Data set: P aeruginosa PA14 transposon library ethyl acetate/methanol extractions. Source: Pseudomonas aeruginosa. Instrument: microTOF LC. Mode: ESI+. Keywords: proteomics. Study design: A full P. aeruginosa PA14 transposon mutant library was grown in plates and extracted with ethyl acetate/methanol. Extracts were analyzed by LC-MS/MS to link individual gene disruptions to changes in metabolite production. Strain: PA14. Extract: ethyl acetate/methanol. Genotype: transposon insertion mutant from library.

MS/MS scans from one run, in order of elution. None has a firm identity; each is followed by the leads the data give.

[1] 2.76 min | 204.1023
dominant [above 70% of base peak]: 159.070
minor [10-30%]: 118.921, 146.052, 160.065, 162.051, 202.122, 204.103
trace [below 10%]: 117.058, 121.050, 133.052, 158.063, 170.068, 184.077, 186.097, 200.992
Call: C12H14NO2+; most likely C12H13NO2 as [M+H]+. No structure assigned. Likely class: Quinolines and derivatives. This scan alone may not settle the call.

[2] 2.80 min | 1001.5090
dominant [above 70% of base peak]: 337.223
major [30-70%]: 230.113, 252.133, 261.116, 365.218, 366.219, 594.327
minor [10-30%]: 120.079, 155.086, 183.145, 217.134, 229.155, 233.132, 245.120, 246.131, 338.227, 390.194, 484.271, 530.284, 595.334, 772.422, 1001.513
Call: Tentative composition C50H69N10O12+.
Possible structures for C50H68N10O12 [M+H]+ (probability): CCC(C)C(NC(=O)C1CCCN1C(=O)CNC(=O)C1CCCN1C(=O)C(Cc1ccccc1)NC(=O)C1CCCN1C(=O)C(N)Cc1ccc(O)cc1)C(=O)N1CCCC1C(=O)NC(CC(N)=O)C(=O)O (0.21); not listed (0.79)
Fragment ions: m/z 1001.513 C50H69N10O12+ (precursor); m/z 233.132 C18H17+; m/z 229.155 C11H21N2O3+; m/z 217.134 C13H17N2O+; m/z 155.086 C12H11+

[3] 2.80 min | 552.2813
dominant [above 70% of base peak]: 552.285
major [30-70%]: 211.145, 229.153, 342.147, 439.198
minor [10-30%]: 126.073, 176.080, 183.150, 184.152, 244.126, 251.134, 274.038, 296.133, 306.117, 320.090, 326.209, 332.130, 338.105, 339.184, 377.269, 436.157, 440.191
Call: Tentatively CCC(C)C(NC(=O)C1CCCN1C(=O)CNC(=O)C1CCCN1C(=O)C(N)Cc1ccccc1)C(=O)O or a related isomer (C27H39N5O6, [M+Na]+). Another ion of the same compound would help confirm this.
Fragment ions: m/z 552.285 C27H39N5NaO6+ (precursor); m/z 436.157 C20H23N5NaO5+ loss of C7H16O; m/z 332.130 C13H19N5NaO4+; m/z 183.150 C10H19N2O+
